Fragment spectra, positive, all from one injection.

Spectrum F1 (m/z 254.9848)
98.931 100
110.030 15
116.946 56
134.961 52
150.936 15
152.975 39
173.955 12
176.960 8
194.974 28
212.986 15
Reads as inorganic or metal-containing ion. Confidence 0.80. Retention 3.0 min.

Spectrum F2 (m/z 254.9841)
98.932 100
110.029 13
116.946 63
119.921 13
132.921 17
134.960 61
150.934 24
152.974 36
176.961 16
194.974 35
Reads as inorganic or metal-containing ion. Confidence 0.80. Retention 2.9 min.

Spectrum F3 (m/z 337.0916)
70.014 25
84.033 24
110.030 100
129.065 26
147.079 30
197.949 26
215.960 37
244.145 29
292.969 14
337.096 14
No annotation. Retention 3.0 min.

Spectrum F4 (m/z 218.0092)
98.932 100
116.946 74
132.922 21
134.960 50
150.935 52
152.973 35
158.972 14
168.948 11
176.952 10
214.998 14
Reads as inorganic or metal-containing ion. Confidence 0.80. Retention 2.5 min.

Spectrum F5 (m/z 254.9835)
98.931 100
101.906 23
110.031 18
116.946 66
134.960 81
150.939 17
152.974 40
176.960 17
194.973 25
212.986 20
Reads as inorganic or metal-containing ion. Confidence 0.80. Retention 3.3 min.

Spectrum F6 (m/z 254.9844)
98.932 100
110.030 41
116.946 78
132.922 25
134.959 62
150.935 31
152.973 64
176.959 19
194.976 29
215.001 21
Reads as inorganic or metal-containing ion. Confidence 0.80. Retention 2.9 min.

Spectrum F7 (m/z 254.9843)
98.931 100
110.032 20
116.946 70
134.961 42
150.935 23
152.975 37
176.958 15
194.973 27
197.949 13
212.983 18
Reads as inorganic or metal-containing ion. Confidence 0.80. Retention 3.0 min.

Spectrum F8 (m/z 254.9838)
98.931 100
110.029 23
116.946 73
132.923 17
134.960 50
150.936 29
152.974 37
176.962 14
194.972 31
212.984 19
Reads as inorganic or metal-containing ion. Confidence 0.80. Retention 2.9 min.

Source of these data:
MS platform: impact HD
Run type: blank
Project: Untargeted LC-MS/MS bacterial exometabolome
Keywords: Natural products
MassIVE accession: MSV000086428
